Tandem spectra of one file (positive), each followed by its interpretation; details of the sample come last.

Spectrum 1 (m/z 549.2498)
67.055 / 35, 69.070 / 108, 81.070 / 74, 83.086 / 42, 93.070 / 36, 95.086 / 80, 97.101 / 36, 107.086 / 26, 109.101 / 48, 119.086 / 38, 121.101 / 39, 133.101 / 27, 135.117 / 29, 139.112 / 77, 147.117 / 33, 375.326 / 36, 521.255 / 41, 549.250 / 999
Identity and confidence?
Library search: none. Candidate ion formulas, none certain: C20H41N2O15+, score 0.20; C32H37O8+, score 0.14. Losses from the precursor: CO to 521.255. By mass alone: 147.117 C11H15+, 119.086 C9H11+, 109.101 C8H13+, 107.086 C8H11+, 97.101 C7H13+, 95.086 C7H11+, 93.070 C7H9+, 83.086 C6H11+, 81.070 C6H9+, 69.070 C5H9+, 67.055 C5H7+. Retention time: 5.7 min.

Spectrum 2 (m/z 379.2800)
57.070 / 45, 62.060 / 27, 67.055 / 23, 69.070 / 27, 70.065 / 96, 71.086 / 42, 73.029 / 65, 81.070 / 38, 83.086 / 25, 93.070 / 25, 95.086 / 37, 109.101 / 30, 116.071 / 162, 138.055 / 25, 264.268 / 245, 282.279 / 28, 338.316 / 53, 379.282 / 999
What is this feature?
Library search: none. No confident formula. By mass alone: 116.071 C5H10NO2+, 109.101 C8H13+, 95.086 C7H11+, 93.070 C7H9+, 83.086 C6H11+, 81.070 C6H9+, 73.029 C3H5O2+, 71.086 C5H11+, 70.065 C4H8N+, 69.070 C5H9+, 67.055 C5H7+, 62.060 C2H8NO+, 57.070 C4H9+. Commonly read as 70.065 (proline immonium), though other structures fit. Retention time: 5.7 min.

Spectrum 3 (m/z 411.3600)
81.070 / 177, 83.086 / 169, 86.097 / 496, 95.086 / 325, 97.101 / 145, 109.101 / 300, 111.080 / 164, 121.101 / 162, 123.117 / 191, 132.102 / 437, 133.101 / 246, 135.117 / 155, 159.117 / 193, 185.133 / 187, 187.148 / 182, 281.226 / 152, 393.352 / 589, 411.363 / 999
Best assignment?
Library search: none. No confident formula. Losses from the precursor: H2O to 393.352. By mass alone: 159.117 C12H15+, 123.117 C9H15+, 109.101 C8H13+, 97.101 C7H13+, 95.086 C7H11+, 86.097 C5H12N+, 83.086 C6H11+, 81.070 C6H9+. Commonly read as 86.097 (leucine or isoleucine immonium), though other structures fit. Retention time: 5.7 min.

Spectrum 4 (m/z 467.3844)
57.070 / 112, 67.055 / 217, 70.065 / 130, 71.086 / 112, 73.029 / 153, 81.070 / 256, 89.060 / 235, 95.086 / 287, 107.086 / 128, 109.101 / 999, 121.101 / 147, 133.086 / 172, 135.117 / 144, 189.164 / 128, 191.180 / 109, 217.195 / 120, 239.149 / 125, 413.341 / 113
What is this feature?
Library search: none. No confident formula. By mass alone: 109.101 C8H13+, 107.086 C8H11+, 95.086 C7H11+, 89.060 C4H9O2+, 81.070 C6H9+, 73.029 C3H5O2+, 71.086 C5H11+, 70.065 C4H8N+, 67.055 C5H7+, 57.070 C4H9+. Commonly read as 89.060 (polyethylene glycol unit), though other structures fit. Retention time: 5.7 min.

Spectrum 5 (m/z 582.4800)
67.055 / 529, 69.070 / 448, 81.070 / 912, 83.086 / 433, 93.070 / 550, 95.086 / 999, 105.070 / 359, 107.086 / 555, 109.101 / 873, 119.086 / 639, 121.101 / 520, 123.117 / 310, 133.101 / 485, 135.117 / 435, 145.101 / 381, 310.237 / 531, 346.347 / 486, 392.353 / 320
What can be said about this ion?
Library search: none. No confident formula. By mass alone: 145.101 C11H13+, 123.117 C9H15+, 119.086 C9H11+, 109.101 C8H13+, 107.086 C8H11+, 105.070 C8H9+, 95.086 C7H11+, 93.070 C7H9+, 83.086 C6H11+, 81.070 C6H9+, 69.070 C5H9+, 67.055 C5H7+. Retention time: 5.7 min.

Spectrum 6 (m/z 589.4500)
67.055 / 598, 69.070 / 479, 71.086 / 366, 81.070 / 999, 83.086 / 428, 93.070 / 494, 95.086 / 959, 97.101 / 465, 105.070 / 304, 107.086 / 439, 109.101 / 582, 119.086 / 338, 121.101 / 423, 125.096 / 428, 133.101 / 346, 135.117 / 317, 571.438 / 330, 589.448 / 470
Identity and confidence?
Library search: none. No confident formula. Losses from the precursor: H2O to 571.438. By mass alone: 119.086 C9H11+, 109.101 C8H13+, 107.086 C8H11+, 105.070 C8H9+, 97.101 C7H13+, 95.086 C7H11+, 93.070 C7H9+, 83.086 C6H11+, 81.070 C6H9+, 71.086 C5H11+, 69.070 C5H9+, 67.055 C5H7+. Retention time: 5.7 min.

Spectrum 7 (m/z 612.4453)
81.070 / 64 [C6H9+], 95.086 / 59 [C7H11+], 112.039 / 248 [C5H6NO2+], 126.055 / 60 [C6H8NO2+], 138.055 / 450 [C7H8NO2+], 154.086 / 163 [C8H12NO2+], 156.066 / 96 [C7H10NO3+], 180.066 / 165 [C9H10NO3+], 180.102 / 123 [C10H14NO2+], 292.227 / 64 [C18H30NO2+], 310.237 / 585 [C18H32NO3+], 318.243 / 196 [C20H32NO2+], 319.225 / 110 [C20H31O3+], 336.253 / 999 [C20H34NO3+], 354.264 / 464 [C20H36NO4+], 360.254 / 68, 378.264 / 436 [C22H36NO4+], 396.275 / 605 [C22H38NO5+]
Best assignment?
Ion formula probably C34H62NO8+. Retention time: 5.8 min.

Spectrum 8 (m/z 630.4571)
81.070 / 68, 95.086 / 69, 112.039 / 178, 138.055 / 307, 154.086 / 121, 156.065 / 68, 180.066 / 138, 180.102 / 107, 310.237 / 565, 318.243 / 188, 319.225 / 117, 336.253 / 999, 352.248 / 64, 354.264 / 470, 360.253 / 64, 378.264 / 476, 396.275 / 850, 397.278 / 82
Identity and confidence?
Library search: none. Candidate ion formulas, none certain: C34H64NO9+, score 0.33. By mass alone: 112.039 C5H6NO2+, 95.086 C7H11+, 81.070 C6H9+. Retention time: 5.8 min.

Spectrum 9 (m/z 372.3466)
57.070 / 153 [C4H9+], 69.070 / 107 [C5H9+], 71.086 / 132 [C5H11+], 81.070 / 133 [C6H9+], 83.086 / 103 [C6H11+], 85.101 / 77 [C6H13+], 86.060 / 271, 86.097 / 174, 89.060 / 68, 95.086 / 163 [C7H11+], 97.101 / 94 [C7H13+], 109.032 / 101, 109.101 / 104 [C8H13+], 117.037 / 106, 132.102 / 102, 134.063 / 999, 265.252 / 79, 324.290 / 116 [C20H38NO2+ loss of C2H8O]
What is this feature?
Ion formula probably C22H46NO3+. Retention time: 5.8 min.

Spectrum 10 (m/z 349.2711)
67.055 / 24 [C5H7+], 69.070 / 23 [C5H9+], 71.086 / 20 [C5H11+], 81.070 / 46 [C6H9+], 83.086 / 28 [C6H11+], 93.070 / 22 [C7H9+], 95.086 / 45 [C7H11+], 105.070 / 23 [C8H9+], 107.086 / 24 [C8H11+], 109.065 / 20 [C7H9O+], 109.101 / 27 [C8H13+], 121.101 / 28, 123.080 / 103 [C8H11O+], 179.143 / 309 [C12H19O+], 224.128 / 56, 293.211 / 66 [C16H30NaO3+ loss of C4H8], 331.266 / 28, 349.273 / 999 [C20H38NaO3+ precursor]
Identity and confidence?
Ion C20H38NaO3+, likely [M+Na]+ of C20H38O3; structure open. Another ion of the same compound would help confirm this. Retention time: 5.8 min.

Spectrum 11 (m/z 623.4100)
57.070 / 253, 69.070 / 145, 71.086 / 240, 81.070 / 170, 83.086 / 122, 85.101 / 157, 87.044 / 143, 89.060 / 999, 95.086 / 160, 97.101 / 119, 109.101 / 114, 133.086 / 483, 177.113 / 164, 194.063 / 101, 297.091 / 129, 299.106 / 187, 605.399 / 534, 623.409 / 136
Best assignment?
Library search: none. Candidate ion formulas, none certain: C33H60NaO9+, score 0.13. Losses from the precursor: H2O to 605.399. By mass alone: 109.101 C8H13+, 97.101 C7H13+, 95.086 C7H11+, 89.060 C4H9O2+, 87.044 C4H7O2+, 85.101 C6H13+, 83.086 C6H11+, 81.070 C6H9+, 71.086 C5H11+, 69.070 C5H9+, 57.070 C4H9+. Commonly read as 89.060 (polyethylene glycol unit), though other structures fit. Retention time: 5.8 min.

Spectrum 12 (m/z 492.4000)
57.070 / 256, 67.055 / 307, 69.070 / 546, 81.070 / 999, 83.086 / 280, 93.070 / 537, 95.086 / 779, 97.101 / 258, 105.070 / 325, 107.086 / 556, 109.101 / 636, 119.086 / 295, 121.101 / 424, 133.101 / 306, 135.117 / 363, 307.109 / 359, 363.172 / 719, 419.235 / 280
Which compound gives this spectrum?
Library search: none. No confident formula. By mass alone: 119.086 C9H11+, 109.101 C8H13+, 107.086 C8H11+, 105.070 C8H9+, 97.101 C7H13+, 95.086 C7H11+, 93.070 C7H9+, 83.086 C6H11+, 81.070 C6H9+, 69.070 C5H9+, 67.055 C5H7+, 57.070 C4H9+. Retention time: 5.8 min.

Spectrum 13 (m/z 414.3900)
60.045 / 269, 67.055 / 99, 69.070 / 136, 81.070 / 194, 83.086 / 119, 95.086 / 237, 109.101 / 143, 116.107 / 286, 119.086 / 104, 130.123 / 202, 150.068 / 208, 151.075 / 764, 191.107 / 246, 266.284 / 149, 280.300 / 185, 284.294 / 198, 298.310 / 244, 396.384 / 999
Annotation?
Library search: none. No confident formula. By mass alone: 119.086 C9H11+, 109.101 C8H13+, 95.086 C7H11+, 83.086 C6H11+, 81.070 C6H9+, 69.070 C5H9+, 67.055 C5H7+, 60.045 C2H6NO+. Retention time: 5.9 min.

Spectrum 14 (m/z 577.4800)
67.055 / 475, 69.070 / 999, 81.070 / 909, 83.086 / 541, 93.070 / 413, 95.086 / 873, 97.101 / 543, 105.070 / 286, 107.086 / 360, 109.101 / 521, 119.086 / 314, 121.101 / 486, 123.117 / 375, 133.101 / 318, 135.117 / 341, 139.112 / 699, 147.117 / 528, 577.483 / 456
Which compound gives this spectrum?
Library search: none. Candidate ion formulas, none certain: C36H65O5+, score 0.80; C31H65N2O7+, score 0.14. Top candidate: [M+H]+ of C36H64O5. Assuming C36H65O5+: fragments: 147.117 C11H15+, 139.112 C9H15O+, 123.117 C9H15+, 119.086 C9H11+, 109.101 C8H13+, 107.086 C8H11+, 105.070 C8H9+, 97.101 C7H13+, 95.086 C7H11+, 93.070 C7H9+, 83.086 C6H11+, 81.070 C6H9+, 69.070 C5H9+, 67.055 C5H7+. Retention time: 5.9 min.

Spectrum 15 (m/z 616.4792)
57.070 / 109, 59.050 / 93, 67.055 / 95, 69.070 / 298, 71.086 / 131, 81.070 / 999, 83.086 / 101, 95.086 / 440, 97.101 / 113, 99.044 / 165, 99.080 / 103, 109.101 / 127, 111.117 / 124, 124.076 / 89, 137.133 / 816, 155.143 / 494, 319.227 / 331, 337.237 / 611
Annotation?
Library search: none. Candidate ion formulas, none certain: C34H66NO8+, score 0.32. By mass alone: 137.133 C10H17+, 111.117 C8H15+, 109.101 C8H13+, 97.101 C7H13+, 95.086 C7H11+, 83.086 C6H11+, 81.070 C6H9+, 71.086 C5H11+, 69.070 C5H9+, 67.055 C5H7+, 59.050 C3H7O+, 57.070 C4H9+. Retention time: 5.9 min.

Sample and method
Species: Homo sapiens
Instrument: Q Exactive
Study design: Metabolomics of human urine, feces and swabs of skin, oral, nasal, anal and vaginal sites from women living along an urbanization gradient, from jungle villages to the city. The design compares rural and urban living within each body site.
Extract: ethanol-water (9:1)
Material: feces
Method: C18 positive ESI, Q Exactive
Clinical group: healthy
Data set: Amerindians UrbanizationGradient
MassIVE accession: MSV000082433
